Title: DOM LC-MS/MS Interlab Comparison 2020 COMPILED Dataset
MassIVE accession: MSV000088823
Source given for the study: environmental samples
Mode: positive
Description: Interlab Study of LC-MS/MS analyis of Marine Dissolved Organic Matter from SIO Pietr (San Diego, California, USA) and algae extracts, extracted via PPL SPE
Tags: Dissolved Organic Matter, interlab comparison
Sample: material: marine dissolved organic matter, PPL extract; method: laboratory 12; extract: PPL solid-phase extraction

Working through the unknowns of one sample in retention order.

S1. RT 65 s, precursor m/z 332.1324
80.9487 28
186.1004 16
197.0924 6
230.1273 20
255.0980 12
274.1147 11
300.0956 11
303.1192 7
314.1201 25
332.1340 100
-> Ion formula C12H23NNaO8+; adduct and structure open. This ion alone may not settle the call.

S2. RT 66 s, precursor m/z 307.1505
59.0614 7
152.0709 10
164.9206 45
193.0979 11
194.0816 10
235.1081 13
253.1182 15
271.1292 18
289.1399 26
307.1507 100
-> C12H23N2O7+; most likely C12H22N2O7 as [M+H]+. No structure assigned. Estimated probability 0.96.
Annotated peaks: 307.1507 C12H23N2O7+ precursor; 289.1399 C12H21N2O6+; 271.1292 C12H19N2O5+; 253.1182 C12H17N2O4+; 235.1081 C12H15N2O3+; 194.0816 C10H12NO3+; 193.0979 C10H13N2O2+; 152.0709 C8H10NO2+; 59.0614 C2H7N2+

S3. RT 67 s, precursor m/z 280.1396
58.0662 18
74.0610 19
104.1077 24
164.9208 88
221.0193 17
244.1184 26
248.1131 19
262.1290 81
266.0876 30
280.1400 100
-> C11H22NO7+; most likely C11H21NO7 as [M+H]+. No structure assigned. This scan alone may not settle the call. Estimated probability 0.82.
Annotated peaks: 280.1400 C11H22NO7+ precursor; 262.1290 C11H20NO6+; 248.1131 C10H18NO6+; 244.1184 C11H18NO5+; 104.1077 C5H14NO+; 74.0610 C3H8NO+; 58.0662 C3H8N+
